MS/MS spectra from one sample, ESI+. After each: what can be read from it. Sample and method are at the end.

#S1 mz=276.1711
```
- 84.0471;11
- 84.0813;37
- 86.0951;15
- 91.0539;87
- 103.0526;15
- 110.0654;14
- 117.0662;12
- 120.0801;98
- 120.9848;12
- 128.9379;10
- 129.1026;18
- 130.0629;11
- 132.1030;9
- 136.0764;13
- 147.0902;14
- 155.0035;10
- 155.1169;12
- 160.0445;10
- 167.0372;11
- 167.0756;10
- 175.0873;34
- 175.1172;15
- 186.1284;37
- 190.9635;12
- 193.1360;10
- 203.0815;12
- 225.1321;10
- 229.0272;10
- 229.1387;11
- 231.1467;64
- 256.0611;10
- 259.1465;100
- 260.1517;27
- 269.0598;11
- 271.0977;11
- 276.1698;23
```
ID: Composition C15H22N3O2+; not identified further. RT 1.5 min.

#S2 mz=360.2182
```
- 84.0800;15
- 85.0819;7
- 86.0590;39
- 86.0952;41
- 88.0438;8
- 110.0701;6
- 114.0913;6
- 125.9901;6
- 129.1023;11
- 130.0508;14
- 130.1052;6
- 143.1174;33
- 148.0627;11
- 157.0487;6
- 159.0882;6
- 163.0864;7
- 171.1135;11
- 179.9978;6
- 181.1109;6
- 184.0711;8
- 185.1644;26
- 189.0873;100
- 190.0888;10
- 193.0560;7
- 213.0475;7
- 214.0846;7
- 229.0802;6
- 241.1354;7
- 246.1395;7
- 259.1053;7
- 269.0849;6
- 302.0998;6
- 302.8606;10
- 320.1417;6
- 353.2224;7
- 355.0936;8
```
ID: Tentative composition C21H30NO4+. This scan alone may not settle the call. Some main peaks are unassigned, so the spectrum may be mixed. RT 1.6 min.

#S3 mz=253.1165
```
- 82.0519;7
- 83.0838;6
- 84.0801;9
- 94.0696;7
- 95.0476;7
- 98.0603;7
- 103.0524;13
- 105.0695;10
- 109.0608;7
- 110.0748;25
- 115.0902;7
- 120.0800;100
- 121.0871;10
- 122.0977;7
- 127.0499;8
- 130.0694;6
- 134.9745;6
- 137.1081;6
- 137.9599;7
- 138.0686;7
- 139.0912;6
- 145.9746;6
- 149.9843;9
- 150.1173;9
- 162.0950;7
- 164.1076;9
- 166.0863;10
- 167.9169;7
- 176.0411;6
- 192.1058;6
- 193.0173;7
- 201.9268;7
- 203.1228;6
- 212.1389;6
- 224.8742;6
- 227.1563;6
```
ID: Small ions: 137.1081 C8H13N2+, 127.0499 C5H7N2O2+, 120.0800 C8H10N+, 105.0695 C8H9+, 98.0603 C5H8NO+, 84.0801 C5H10N+. Often a marker: 120.0800 (phenylalanine immonium); isomers are possible. RT 1.7 min.

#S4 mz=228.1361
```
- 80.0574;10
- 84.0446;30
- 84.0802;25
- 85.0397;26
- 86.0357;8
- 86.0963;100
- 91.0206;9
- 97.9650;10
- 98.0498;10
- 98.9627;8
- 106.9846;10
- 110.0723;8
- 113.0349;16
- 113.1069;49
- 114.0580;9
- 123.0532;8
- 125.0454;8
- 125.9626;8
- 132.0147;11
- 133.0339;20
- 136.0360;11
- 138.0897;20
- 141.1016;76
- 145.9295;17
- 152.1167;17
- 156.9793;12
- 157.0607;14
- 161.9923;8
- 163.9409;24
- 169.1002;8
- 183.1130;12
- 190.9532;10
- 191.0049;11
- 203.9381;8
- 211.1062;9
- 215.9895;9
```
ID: Tentative composition C13H19NNaO+. Some main peaks are unassigned, so the spectrum may be mixed. RT 1.7 min.

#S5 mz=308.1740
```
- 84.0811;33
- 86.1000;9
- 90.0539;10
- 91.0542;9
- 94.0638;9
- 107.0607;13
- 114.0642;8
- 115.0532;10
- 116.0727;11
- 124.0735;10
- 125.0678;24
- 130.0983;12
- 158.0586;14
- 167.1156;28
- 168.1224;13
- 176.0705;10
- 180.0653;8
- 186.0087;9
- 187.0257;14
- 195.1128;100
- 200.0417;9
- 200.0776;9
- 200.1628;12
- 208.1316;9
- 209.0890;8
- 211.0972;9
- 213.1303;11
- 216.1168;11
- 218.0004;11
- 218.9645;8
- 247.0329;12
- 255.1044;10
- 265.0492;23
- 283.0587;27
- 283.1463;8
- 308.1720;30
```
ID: Small ions: 107.0607 C6H7N2+, 91.0542 C7H7+, 84.0811 C5H10N+. Often a marker: 84.0811 (lysine or pipecolate immonium); isomers are possible. RT 1.5 min.

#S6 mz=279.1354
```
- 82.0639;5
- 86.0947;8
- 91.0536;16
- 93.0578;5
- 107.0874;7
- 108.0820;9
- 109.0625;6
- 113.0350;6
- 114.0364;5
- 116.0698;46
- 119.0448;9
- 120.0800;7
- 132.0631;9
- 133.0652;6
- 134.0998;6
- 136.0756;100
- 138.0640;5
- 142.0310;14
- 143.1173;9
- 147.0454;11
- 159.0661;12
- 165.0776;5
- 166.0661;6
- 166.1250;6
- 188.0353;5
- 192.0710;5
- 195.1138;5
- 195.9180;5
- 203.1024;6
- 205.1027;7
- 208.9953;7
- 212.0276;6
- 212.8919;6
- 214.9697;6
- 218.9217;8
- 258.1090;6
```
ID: [M+H]+ of C14H18N2O4; a weak lead is tyrosyl-proline, NC(Cc1ccc(O)cc1)C(=O)N1CCCC1C(=O)O or something close to it. Likely class: Carboxylic acids and derivatives. RT 1.7 min.
Ranked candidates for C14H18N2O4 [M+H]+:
  0.23 tyrosyl-proline, NC(Cc1ccc(O)cc1)C(=O)N1CCCC1C(=O)O
  0.77 something else
Fragment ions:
  91.0536 C7H7+
  113.0350 C4H5N2O2+
  116.0698 C5H10NO2+
  119.0448 C3H7N2O3+
  120.0800 C8H10N+
  133.0652 C9H9O+
  136.0756 C8H10NO+
  143.1173 C7H15N2O+
  159.0661 C7H11O4+
  166.0661 C12H8N+
  195.1138 C10H15N2O2+
  203.1024 C8H15N2O4+

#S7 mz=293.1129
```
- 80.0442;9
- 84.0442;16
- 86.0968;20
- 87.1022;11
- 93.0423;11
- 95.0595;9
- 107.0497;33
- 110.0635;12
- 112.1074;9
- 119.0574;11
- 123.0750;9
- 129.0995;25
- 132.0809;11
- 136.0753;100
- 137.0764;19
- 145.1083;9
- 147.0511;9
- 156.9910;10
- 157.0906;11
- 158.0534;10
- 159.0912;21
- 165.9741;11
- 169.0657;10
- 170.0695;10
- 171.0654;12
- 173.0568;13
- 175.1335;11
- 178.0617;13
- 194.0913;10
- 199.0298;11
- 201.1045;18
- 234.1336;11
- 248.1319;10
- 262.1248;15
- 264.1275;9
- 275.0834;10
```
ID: Likely formula C14H16N2O5 ([M+H]+, ion C14H17N2O5+). RT 1.5 min.
Fragment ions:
  84.0442 C4H6NO+
  86.0968 C5H12N+
  95.0595 C5H7N2+
  107.0497 C7H7O+
  132.0809 C9H10N+
  136.0753 C8H10NO+
  159.0912 C10H11N2+
  169.0657 C12H9O+
  170.0695 C7H10N2O3+•
  171.0654 C8H11O4+
  178.0617 C10H10O3+•

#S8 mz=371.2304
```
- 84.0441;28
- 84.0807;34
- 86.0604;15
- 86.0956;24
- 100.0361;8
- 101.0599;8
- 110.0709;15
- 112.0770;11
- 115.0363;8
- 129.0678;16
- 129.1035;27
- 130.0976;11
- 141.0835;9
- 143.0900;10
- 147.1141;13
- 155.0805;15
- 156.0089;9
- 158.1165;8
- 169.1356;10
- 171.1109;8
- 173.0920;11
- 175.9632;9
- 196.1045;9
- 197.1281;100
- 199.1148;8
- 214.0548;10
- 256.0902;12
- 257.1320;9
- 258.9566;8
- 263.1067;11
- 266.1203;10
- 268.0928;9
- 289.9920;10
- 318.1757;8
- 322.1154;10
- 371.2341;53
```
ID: Small ions: 173.0920 C7H13N2O3+, 110.0709 C5H8N3+, 101.0599 C5H9O2+, 86.0956 C5H12N+, 86.0604 C4H8NO+, 84.0807 C5H10N+, 84.0441 C4H6NO+. Often a marker: 110.0709 (histidine immonium), 86.0956 (leucine or isoleucine immonium), 84.0807 (lysine or pipecolate immonium); isomers are possible. RT 1.6 min.

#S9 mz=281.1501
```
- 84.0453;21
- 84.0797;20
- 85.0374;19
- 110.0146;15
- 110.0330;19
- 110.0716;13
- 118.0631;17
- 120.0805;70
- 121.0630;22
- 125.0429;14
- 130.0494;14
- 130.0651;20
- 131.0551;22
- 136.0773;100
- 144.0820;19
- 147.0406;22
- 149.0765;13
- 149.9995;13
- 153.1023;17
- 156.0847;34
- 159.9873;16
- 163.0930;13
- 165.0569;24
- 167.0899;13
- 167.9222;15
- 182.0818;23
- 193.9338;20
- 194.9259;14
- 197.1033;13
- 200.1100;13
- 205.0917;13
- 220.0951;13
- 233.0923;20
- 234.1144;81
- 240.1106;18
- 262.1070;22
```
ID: Composition C14H21N2O4+; not identified further. This scan alone may not settle the call. RT 1.4 min.

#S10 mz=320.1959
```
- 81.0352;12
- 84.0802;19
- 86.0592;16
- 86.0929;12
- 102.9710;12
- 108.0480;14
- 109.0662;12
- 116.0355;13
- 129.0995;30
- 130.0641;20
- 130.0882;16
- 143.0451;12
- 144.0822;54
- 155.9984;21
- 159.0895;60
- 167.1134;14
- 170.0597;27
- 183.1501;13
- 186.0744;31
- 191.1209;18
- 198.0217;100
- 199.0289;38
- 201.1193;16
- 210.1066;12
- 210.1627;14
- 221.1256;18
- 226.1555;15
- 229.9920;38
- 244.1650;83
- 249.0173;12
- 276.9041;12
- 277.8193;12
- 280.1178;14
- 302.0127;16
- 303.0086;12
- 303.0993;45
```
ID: Small ions: 143.0451 C5H7N2O3+, 86.0592 C4H8NO+, 84.0802 C5H10N+. Often a marker: 84.0802 (lysine or pipecolate immonium); isomers are possible. RT 1.8 min.

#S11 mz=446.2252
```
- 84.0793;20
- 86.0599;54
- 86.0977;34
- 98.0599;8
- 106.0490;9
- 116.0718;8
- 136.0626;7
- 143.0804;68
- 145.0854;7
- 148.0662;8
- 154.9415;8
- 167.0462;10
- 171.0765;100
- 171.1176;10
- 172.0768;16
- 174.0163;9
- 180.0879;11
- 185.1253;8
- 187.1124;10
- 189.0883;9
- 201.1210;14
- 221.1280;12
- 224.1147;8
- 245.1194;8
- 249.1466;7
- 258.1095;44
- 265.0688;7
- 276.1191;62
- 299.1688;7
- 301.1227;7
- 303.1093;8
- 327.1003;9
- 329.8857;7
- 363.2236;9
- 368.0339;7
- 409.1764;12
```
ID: Likely formula C18H31N5O8 ([M+H]+, ion C18H32N5O8+). This scan alone may not settle the call. RT 1.7 min.
Fragment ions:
  86.0599 C4H8NO+
  98.0599 C5H8NO+
  106.0490 C3H8NO3+
  136.0626 C5H6N5+
  171.0765 C7H11N2O3+
  171.1176 C13H15+
  180.0879 C7H10N5O+
  187.1124 C13H15O+
  221.1280 C12H17N2O2+
  224.1147 C9H14N5O2+
  258.1095 C10H16N3O5+
  276.1191 C10H18N3O6+
  363.2236 C15H31N4O6+

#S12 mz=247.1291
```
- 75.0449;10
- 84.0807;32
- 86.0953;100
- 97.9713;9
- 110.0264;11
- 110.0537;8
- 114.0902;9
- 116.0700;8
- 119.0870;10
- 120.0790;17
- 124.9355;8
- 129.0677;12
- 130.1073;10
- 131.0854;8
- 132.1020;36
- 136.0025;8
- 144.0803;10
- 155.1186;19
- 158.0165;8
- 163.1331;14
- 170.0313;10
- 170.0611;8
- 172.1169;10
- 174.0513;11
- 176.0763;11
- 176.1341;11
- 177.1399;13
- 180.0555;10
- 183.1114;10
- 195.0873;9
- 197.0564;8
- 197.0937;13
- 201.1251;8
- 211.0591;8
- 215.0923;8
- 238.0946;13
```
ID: Composition C10H19N2O5+; not identified further. This scan alone may not settle the call. RT 1.6 min.

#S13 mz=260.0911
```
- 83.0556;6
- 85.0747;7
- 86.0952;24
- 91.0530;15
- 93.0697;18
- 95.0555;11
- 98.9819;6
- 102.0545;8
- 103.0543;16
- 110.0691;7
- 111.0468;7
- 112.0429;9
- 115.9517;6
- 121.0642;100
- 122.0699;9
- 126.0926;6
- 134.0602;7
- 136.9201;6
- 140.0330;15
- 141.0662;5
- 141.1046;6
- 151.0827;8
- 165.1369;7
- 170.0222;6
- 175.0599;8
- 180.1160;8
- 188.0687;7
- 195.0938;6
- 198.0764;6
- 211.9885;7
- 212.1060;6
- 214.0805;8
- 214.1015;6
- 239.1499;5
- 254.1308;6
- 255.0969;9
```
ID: Tentative composition C14H14NO4+. RT 1.9 min.
Fragment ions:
  93.0697 C7H9+
  102.0545 C4H8NO2+
  103.0543 C8H7+
  121.0642 C8H9O+
  134.0602 C8H8NO+

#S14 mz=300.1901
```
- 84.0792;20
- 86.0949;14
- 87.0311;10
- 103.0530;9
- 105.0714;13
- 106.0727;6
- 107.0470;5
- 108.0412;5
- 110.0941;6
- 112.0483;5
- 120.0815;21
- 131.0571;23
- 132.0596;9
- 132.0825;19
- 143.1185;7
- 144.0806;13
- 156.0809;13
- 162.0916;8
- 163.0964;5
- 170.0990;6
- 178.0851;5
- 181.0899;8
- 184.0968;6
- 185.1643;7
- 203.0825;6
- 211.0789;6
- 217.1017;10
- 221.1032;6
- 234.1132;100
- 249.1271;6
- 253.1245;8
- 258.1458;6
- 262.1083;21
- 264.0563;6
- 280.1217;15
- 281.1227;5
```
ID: Small ions: 143.1185 C7H15N2O+. RT 1.6 min.

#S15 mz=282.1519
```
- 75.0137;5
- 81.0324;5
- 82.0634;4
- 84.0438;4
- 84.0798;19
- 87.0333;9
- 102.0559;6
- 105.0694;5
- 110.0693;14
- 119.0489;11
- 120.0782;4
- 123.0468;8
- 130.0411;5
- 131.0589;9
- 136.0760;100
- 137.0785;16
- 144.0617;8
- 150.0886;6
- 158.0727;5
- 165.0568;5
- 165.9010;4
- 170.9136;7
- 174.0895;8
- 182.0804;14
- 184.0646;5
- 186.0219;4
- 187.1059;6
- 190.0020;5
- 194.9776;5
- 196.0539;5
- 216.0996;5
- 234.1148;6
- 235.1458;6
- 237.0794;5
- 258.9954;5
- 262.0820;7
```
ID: Tentative composition C15H24NO2S+. RT 1.5 min.
Fragment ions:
  84.0438 C4H6NO+
  84.0798 C5H10N+
  102.0559 C4H8NO2+
  105.0694 C8H9+
  119.0489 C8H7O+
  123.0468 C4H11O2S+
  136.0760 C8H10NO+

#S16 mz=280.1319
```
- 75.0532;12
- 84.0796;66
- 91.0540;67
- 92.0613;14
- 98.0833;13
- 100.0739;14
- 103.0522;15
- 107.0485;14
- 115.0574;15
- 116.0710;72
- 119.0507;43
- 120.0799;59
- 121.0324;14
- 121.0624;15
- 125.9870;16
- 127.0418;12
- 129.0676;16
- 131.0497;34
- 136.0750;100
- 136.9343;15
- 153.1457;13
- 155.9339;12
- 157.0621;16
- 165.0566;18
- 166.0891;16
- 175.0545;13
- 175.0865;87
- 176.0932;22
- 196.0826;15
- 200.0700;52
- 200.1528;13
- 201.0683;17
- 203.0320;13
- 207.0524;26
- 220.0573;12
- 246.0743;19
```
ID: Tentative composition C18H18NO2+. This scan alone may not settle the call. Some main peaks are unassigned, so the spectrum may be mixed. RT 1.8 min.

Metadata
Source given for the study: multiple bacteria species
Acquired on: maXis
Study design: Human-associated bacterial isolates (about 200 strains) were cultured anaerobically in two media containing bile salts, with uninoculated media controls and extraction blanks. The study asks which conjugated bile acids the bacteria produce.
Time: 72 h anaerobic incubation
Medium: fecal culture medium with bile salts
Method: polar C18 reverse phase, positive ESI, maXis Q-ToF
Material: bacterial culture
Extract: methanol
Strain: Bifidobacterium sp. 12_1_47BFAA
Data set: Human-associated bacteria cultured with bile acids
